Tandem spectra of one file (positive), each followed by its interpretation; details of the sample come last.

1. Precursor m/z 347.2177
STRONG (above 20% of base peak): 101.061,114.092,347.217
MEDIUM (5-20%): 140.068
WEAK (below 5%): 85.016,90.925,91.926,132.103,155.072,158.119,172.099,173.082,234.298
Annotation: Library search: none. Formula: undetermined. Low-mass fragments fit 158.119 C8H16NO2+, 101.061 C5H9O2+. Observed at 1.0 min.

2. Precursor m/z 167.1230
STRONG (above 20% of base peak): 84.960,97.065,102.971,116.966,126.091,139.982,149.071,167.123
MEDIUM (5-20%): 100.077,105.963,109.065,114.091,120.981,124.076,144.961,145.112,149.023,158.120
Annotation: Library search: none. Formula: undetermined. Observed at 1.1 min.

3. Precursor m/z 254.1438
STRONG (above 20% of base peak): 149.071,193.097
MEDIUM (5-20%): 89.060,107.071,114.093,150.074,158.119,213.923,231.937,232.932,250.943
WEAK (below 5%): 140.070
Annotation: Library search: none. Formula: undetermined. Low-mass fragments fit 107.071 C4H11O3+, 89.060 C4H9O2+. Observed at 1.6 min.

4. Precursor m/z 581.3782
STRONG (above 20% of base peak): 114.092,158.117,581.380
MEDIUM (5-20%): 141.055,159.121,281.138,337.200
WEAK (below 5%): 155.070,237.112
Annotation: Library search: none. Ranked ion formulas (unconfirmed): C29H54N2NaO8+ (86% of fragment height). Observed at 3.5 min.

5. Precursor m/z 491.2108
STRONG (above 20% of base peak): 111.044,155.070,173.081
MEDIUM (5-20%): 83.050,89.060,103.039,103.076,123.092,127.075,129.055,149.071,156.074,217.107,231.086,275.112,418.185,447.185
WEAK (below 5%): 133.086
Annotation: Best ion formula, uncertain: C20H36NaO12+. Another ion of the same compound would help confirm this. Observed at 4.3 min.
Peak formulas, by exact mass: 83.050 C5H7O+; 89.060 C4H9O2+; 103.039 C4H7O3+; 103.076 C5H11O2+; 111.044 C6H7O2+; 127.075 C7H11O2+; 129.055 C6H9O3+; 133.086 C6H13O3+; 173.081 C8H13O4+

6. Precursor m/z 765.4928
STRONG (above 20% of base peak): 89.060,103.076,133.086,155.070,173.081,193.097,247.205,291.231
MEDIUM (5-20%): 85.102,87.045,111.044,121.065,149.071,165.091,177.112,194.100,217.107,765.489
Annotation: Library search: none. Formula: undetermined. Low-mass fragments fit 89.060 C4H9O2+, 87.045 C4H7O2+, 85.102 C6H13+. Observed at 6.7 min.

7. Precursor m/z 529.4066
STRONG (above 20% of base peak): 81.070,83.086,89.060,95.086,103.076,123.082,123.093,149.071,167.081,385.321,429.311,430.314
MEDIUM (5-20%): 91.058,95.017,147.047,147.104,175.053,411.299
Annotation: Best ion formula, uncertain: C32H53N2O4+. Observed at 8.1 min.
Peak formulas, by exact mass: 81.070 C6H9+; 83.086 C6H11+; 95.086 C7H11+; 103.076 C5H11O2+; 123.082 C8H11O+; 123.093 C7H11N2+; 147.104 C7H15O3+; 149.071 C8H9N2O+; 167.081 C8H11N2O2+; 385.321 C25H41N2O+; 411.299 C26H39N2O2+; 429.311 C26H41N2O3+

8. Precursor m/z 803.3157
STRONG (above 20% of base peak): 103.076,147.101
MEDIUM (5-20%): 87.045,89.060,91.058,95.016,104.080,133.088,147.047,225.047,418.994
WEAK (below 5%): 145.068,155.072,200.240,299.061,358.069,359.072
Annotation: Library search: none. Formula: undetermined. Low-mass fragments fit 89.060 C4H9O2+, 87.045 C4H7O2+. Observed at 8.6 min.

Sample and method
Organism: Homo sapiens
Mass spectrometer: Q Exactive
Study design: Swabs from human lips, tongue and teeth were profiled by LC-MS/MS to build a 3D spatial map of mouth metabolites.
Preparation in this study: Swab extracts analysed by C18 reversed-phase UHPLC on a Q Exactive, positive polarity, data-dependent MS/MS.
Material: mouth swab
Method: C18 RP-UHPLC, Q Exactive, positive mode
Project: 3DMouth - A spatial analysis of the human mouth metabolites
